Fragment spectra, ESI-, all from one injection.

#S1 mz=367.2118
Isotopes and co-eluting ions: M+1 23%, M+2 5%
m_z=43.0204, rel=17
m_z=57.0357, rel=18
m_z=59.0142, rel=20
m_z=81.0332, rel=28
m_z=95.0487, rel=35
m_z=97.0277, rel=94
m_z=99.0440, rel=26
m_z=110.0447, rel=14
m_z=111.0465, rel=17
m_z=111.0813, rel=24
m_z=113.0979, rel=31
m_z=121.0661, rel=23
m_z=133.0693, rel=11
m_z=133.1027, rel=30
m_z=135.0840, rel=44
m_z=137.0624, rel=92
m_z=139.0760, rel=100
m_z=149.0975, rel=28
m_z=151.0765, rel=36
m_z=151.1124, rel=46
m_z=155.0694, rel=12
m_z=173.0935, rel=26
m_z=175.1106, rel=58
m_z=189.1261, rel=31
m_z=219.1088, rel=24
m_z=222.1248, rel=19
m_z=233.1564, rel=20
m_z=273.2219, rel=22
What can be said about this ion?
Ion formula probably C20H31O6-. Elutes at 110 s. Energy setting: 30.

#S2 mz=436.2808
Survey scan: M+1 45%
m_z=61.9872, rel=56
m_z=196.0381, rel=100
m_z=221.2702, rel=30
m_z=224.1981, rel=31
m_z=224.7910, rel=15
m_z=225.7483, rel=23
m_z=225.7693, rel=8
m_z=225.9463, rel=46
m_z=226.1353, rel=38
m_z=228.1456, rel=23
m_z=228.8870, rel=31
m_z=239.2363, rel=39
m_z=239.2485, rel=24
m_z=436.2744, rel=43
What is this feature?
Ion formula C21H43NO6P-; adduct and structure open. This scan alone may not settle the call. (p = 0.98). Elutes at 111 s. Energy setting: 30.
Annotated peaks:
- 196.0381: C5H11NO5P-
- 239.2363: C16H31O-

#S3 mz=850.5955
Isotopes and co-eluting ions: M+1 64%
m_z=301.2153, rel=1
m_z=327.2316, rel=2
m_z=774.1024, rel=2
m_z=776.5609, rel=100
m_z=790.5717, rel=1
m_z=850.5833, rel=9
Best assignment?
Likely the lipid PC O-38:6 (C46H82NO7P, [M+CH3COO]-). (p = 0.85). Elutes at 111 s. Energy setting: 30.
Annotated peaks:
- 776.5609: C45H79NO7P- (loss of C3H6O2)

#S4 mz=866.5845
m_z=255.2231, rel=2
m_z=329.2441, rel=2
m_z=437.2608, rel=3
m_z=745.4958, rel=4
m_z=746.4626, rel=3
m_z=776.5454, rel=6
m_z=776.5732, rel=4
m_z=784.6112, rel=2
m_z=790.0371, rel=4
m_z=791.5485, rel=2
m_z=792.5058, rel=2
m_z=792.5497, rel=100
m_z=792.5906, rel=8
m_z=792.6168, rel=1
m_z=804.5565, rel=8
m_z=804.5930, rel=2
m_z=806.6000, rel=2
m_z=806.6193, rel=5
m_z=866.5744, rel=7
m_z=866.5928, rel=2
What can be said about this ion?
Ion formula probably C48H83NO10P-. What was isolated is the M+2 isotope of that ion. (p = 0.56). Elutes at 111 s. Energy setting: 30.

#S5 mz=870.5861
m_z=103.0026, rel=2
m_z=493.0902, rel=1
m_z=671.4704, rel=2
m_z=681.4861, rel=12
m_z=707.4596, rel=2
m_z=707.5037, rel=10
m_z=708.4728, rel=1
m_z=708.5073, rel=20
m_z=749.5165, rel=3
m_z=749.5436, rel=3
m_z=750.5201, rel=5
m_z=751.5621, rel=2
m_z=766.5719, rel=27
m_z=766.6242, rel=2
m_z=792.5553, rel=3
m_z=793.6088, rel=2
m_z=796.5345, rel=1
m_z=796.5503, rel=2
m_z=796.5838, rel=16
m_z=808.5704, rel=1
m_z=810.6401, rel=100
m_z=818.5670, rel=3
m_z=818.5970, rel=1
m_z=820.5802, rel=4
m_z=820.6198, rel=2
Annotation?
Ion formula C47H85NO11P-; adduct and structure open. Another ion of the same compound would help confirm this. Some main peaks are unassigned, so the spectrum may be mixed. The spectrum may be mixed. Elutes at 111 s. Energy setting: 30.

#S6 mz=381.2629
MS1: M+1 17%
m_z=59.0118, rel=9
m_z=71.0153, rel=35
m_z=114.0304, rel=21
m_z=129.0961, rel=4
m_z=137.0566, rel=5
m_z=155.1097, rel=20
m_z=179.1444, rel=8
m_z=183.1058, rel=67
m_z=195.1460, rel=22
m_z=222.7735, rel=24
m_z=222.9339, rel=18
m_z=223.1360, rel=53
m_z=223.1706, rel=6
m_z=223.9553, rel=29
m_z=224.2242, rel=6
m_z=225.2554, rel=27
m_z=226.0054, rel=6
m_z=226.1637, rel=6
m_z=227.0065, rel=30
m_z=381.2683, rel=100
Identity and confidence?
Ion formula probably C22H37O5-. Some main peaks are unassigned, so the spectrum may be mixed. Elutes at 111 s. Energy setting: 30.

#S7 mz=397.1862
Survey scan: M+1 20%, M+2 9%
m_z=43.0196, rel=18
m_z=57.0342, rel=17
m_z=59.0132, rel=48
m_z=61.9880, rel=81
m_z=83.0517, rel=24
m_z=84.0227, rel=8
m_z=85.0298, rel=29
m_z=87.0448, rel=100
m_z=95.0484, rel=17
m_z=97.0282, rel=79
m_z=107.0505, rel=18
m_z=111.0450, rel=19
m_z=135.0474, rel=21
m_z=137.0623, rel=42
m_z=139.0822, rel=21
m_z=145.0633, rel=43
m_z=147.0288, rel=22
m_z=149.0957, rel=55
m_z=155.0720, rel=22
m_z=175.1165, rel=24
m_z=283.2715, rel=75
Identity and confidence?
Ion formula probably C20H29O8-. This scan alone may not settle the call. Elutes at 111 s. Energy setting: 30.

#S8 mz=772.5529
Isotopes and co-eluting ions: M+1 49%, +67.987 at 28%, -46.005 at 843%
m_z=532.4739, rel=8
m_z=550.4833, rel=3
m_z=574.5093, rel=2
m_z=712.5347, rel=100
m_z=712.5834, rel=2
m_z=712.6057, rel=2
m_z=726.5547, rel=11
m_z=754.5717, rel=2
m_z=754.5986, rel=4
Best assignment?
Ion formula probably C42H78NO11-. (p = 0.82). Elutes at 112 s. Energy setting: 30.
Annotated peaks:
- 532.4739: C34H62NO3-
- 712.5347: C40H74NO9- (loss of C2H4O2)
- 726.5547: C41H76NO9- (loss of CH2O2)

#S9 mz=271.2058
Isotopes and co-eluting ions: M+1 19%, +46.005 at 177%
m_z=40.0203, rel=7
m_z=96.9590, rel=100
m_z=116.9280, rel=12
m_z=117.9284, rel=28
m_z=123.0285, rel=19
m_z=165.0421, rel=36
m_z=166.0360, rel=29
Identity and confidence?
Ion formula probably C19H27O-. May be an in-source fragment. Some main peaks are unassigned, so the spectrum may be mixed. Elutes at 112 s. Energy setting: 30.

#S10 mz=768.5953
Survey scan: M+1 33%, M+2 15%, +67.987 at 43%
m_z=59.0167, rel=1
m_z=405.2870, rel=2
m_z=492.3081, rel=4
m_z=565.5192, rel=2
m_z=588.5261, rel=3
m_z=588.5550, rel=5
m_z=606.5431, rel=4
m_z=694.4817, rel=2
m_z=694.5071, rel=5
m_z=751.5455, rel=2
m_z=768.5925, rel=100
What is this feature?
C44H82NO9-; most likely C44H83NO9 as [M-H]-. No structure assigned. (p = 0.82). Elutes at 112 s. Energy setting: 30.
Annotated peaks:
- 405.2870: C21H41O7-
- 565.5192: C36H69O4-
- 588.5261: C42H68O-•
- 606.5431: C38H72NO4-
- 768.5925: C44H82NO9- precursor

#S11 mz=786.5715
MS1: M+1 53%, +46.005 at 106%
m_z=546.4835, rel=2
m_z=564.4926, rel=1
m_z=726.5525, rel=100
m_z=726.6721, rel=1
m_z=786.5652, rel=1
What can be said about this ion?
Ion formula probably C43H80NO11-. This scan alone may not settle the call. (p = 0.87). Elutes at 112 s. Energy setting: 30.
Annotated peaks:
- 726.5525: C41H76NO9- (loss of C2H4O2)
- 786.5652: C43H80NO11- precursor

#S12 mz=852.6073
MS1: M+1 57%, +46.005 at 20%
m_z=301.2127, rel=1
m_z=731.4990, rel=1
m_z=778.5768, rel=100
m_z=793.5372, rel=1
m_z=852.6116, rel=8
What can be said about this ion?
Likely the lipid PC O-38:5 (C46H84NO7P, [M+CH3COO]-). (p = 0.78). Elutes at 113 s. Energy setting: 30.
Annotated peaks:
- 778.5768: C45H81NO7P- (loss of C3H6O2)
- 852.6116: C48H87NO9P- precursor

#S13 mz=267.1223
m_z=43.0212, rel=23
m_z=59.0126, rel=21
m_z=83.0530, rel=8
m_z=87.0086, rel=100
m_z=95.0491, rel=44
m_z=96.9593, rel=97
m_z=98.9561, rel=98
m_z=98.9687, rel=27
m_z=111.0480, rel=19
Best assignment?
Ion formula probably C14H19O5-. The call may need more than this one scan. Some main peaks are unassigned, so the spectrum may be mixed. The spectrum may be mixed. Elutes at 113 s. Energy setting: 30.

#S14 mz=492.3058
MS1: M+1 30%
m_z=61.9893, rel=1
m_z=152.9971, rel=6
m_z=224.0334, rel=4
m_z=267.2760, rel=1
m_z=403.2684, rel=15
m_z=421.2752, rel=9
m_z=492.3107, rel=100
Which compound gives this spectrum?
Ion formula probably C24H47NO7P-. This scan alone may not settle the call. Elutes at 115 s. Energy setting: 30.

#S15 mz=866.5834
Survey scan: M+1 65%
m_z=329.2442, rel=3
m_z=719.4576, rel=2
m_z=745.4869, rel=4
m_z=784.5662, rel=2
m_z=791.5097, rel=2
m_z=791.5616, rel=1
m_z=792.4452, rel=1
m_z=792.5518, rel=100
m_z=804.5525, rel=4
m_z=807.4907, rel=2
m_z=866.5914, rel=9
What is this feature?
Tentatively the lipid PC 38:6 (C46H80NO8P, [M+CH3COO]-). What was isolated is the M+2 isotope of that ion. (p = 0.64). Elutes at 116 s. Energy setting: 30.

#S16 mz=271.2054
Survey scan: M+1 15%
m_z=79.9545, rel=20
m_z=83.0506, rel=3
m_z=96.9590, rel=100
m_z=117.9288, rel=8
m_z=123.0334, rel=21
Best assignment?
Ion formula C19H27O-; adduct and structure open. May be an in-source fragment. Some main peaks are unassigned, so the spectrum may be mixed. Elutes at 117 s. Energy setting: 30.

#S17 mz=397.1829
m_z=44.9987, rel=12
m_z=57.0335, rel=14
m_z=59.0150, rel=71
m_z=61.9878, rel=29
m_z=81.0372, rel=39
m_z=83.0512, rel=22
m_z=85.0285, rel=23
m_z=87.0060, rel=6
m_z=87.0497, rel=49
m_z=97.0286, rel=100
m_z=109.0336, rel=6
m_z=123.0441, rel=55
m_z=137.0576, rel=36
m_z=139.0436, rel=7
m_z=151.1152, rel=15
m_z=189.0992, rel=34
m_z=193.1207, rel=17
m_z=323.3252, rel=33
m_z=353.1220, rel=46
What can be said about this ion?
Ion formula probably C20H29O8-. This scan alone may not settle the call. Elutes at 117 s. Energy setting: 30.

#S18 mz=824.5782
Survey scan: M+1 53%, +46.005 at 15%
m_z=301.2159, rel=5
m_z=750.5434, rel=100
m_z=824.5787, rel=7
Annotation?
Tentatively the lipid PC O-36:5 (C44H80NO7P, [M+CH3COO]-). (p = 0.57). Elutes at 117 s. Energy setting: 30.
Annotated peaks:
- 301.2159: C20H29O2-
- 750.5434: C43H77NO7P- (loss of C3H6O2)
- 824.5787: C46H83NO9P- precursor

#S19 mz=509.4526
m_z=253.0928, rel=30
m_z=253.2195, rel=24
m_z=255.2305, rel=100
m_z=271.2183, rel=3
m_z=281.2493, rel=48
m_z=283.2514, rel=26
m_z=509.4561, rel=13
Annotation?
Ion formula probably C32H61O4-. This scan alone may not settle the call. The spectrum may be mixed. Elutes at 117 s. Energy setting: 30.

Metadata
Organism listed for the study: Galaxea fascicularis, Clavularia inflata
Acquired on: ABI Sciex 6600 TripleTOF
Preparation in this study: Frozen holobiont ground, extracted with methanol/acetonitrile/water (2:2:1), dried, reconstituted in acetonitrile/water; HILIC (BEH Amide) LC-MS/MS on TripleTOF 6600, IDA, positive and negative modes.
Treatment: control (27 °C)
Time: 72 h
Material: whole coral holobiont
Method: HILIC, negative mode
Title: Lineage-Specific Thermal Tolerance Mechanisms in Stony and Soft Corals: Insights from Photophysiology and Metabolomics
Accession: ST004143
